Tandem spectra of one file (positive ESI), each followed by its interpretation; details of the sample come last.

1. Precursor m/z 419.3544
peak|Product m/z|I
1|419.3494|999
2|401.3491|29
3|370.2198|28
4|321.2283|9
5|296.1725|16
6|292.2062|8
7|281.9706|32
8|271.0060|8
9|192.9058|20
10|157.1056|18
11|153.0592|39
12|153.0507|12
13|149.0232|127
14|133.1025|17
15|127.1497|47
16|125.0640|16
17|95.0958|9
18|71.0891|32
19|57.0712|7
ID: Best ion formula, uncertain: C27H47O3+. A better scan would help confirm this. RT 3.5 min.

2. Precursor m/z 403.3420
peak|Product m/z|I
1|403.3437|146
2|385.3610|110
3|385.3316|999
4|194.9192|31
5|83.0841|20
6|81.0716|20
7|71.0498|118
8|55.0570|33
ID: [M+H]+ of C23H46O5; a weak lead is [3-hydroxy-2,2-bis(hydroxymethyl)propyl] octadecanoate, CCCCCCCCCCCCCCCCCC(=O)OCC(CO)(CO)CO or something close to it. Estimated probability 0.51. RT 3.5 min.
Candidates for C23H46O5 [M+H]+, with the chance of each: 22% [3-hydroxy-2,2-bis(hydroxymethyl)propyl] octadecanoate, CCCCCCCCCCCCCCCCCC(=O)OCC(CO)(CO)CO; 6% CC(CCC(C(=O)OCC(CO)(CO)CO)C(C)CC(C)(C)C)CC(C)(C)C; 72% other
Peak assignments: 71.0498 C4H7O+; 385.3316 C23H45O4+ (H2O lost); 403.3437 C23H47O5+ precursor

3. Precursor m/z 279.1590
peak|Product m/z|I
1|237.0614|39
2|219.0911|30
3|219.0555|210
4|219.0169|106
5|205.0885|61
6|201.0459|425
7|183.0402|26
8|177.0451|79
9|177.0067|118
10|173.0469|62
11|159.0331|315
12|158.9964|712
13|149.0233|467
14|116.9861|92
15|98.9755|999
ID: Likely calcium adduct ion: CaC10H27N2O4+. Estimated probability 0.73. RT 3.4 min.

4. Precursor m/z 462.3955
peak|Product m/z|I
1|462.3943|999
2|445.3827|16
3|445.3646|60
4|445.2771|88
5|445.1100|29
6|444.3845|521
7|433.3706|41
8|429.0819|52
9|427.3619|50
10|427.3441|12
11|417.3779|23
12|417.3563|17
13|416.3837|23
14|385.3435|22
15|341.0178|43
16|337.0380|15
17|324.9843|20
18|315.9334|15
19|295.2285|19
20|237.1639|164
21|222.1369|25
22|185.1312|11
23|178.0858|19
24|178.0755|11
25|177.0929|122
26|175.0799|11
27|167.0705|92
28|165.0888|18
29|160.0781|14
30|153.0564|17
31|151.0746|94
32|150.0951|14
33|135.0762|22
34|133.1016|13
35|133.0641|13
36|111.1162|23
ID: Best ion formula, uncertain: C29H52NO3+. Estimated probability 0.70. RT 3.6 min.
Peak assignments: 111.1162 C8H15+; 151.0746 C9H11O2+; 167.0705 C9H11O3+; 237.1639 C18H21+; 433.3706 C28H49O3+ (CH3N lost); 444.3845 C29H50NO2+ (H2O lost); 445.3646 C29H49O3+ (NH3 lost); 462.3943 C29H52NO3+ precursor

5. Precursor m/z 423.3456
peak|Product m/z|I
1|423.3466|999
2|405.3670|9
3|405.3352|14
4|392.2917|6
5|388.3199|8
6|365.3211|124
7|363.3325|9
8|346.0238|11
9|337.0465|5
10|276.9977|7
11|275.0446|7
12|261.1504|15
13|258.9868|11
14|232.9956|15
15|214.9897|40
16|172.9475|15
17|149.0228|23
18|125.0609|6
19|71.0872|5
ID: Ion formula C24H48NaO4+; adduct and structure open. This ion alone may not settle the call. RT 3.7 min.

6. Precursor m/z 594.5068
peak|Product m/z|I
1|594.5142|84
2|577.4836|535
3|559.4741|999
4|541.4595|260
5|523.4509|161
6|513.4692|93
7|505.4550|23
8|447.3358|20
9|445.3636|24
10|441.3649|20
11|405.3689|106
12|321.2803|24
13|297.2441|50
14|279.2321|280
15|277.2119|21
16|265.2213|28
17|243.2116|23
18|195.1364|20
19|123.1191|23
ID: Likely formula C36H64O5 ([M+NH4]+, ion C36H68NO5+). Estimated probability 0.85. RT 3.5 min.
Peak assignments: 279.2321 C18H31O2+; 297.2441 C18H33O3+; 513.4692 C35H61O2+ (CH7NO3 lost); 523.4509 C36H59O2+ (H9NO3 lost); 541.4595 C36H61O3+ (2 H2O + NH3 lost); 559.4741 C36H63O4+ (H2O + NH3 lost); 577.4836 C36H65O5+ (NH3 lost); 594.5142 C36H68NO5+ precursor

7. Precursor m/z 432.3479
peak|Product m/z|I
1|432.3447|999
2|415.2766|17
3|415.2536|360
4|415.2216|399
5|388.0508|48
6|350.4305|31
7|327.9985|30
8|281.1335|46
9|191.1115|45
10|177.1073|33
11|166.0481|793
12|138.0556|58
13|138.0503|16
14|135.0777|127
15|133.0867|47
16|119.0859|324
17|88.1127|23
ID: Small ions: 138.0556 C7H8NO2+, 133.0867 C6H13O3+, 119.0859 C9H11+. No formula scored well. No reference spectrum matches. RT 3.4 min.

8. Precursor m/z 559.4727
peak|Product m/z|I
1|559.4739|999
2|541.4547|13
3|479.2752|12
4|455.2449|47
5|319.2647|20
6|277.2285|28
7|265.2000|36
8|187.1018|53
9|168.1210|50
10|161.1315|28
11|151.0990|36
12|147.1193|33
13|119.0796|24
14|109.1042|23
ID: Best ion formula, uncertain: C36H63O4+. A better scan would help confirm this. RT 3.5 min.

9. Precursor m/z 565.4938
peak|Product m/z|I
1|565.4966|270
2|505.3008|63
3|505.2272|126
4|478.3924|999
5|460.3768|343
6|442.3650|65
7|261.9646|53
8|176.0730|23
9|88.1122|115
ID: Small ions: 88.1122 C5H14N+. Ranked ion formulas (unconfirmed): C34H65N2O4+ (score 0.15, explains 45%). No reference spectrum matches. RT 3.4 min.

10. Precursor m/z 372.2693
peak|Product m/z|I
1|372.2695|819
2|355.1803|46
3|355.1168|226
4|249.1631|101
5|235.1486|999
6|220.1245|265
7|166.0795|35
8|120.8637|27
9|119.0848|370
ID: Ranked ion formulas (unconfirmed): C27H34N+ (score 0.78, explains 68%). Assuming C27H34N+: fragments: 249.1631 C19H21+, 235.1486 C18H19+, 119.0848 C9H11+. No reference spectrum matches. RT 3.7 min.

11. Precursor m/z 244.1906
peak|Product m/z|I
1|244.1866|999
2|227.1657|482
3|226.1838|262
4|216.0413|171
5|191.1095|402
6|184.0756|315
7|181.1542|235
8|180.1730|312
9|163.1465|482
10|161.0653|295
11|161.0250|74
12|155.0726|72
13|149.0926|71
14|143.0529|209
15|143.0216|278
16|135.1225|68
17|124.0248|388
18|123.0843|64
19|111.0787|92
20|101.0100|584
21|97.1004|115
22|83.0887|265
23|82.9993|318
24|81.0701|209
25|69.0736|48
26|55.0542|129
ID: Precursor loses NH3 to 227.1657. Small ions: 97.1004 C7H13+, 81.0701 C6H9+, 55.0542 C4H7+. No formula scored well. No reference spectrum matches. RT 3.3 min.

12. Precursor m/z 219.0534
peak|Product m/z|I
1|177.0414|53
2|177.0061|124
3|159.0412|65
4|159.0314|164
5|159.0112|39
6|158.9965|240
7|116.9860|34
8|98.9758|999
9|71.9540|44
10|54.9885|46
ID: Reads as metal adduct ion. Estimated probability 0.60. RT 3.5 min.

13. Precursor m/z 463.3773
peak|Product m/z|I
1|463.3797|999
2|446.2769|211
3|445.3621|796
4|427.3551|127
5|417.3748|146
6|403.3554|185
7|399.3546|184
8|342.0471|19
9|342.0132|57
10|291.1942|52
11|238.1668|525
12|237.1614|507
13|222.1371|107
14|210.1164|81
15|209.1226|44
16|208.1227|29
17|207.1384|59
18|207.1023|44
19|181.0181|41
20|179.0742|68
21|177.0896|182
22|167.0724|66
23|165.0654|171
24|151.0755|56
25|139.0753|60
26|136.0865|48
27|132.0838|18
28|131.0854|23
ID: Best ion formula, uncertain: C29H51O4+. A better scan would help confirm this. RT 3.4 min.

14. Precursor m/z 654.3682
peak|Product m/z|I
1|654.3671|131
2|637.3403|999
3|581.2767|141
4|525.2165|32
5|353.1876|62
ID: Precursor loses NH3 to 637.3403. Ranked ion formulas (unconfirmed): C30H56NO14+ (score 0.58, explains 100%). If right, neutral C30H52O14, [M+NH4]+. Assuming C30H56NO14+: fragment formulas: 637.3403 C30H53O14+, 581.2767 C26H45O14+, 353.1876 C26H25O+. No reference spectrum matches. RT 3.4 min.

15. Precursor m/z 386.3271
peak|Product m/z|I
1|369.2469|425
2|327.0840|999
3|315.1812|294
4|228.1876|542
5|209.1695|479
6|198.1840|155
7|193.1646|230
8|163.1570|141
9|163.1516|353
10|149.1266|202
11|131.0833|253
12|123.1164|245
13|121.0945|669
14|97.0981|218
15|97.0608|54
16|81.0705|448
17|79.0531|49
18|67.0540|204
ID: Small ions: 123.1164 C9H15+, 81.0705 C6H9+, 67.0540 C5H7+. No formula scored well. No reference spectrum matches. RT 3.3 min.

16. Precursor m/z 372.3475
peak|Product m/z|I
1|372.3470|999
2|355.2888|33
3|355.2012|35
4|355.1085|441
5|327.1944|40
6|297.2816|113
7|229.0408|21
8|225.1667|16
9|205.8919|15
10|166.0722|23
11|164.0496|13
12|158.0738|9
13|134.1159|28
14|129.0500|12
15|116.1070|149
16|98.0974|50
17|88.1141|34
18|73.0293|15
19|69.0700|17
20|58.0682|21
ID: Best ion formula, uncertain: C22H46NO3+. A better scan would help confirm this. RT 3.4 min.

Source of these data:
Sample origin: Homo sapiens
Study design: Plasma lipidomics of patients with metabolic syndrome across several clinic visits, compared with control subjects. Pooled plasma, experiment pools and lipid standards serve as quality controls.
Time: visit 1
Material: plasma
Clinical group: metabolic syndrome
Data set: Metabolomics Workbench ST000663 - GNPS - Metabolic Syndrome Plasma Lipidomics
Keywords: Metabolomics Workbench, ST000663, MS analysis
Repository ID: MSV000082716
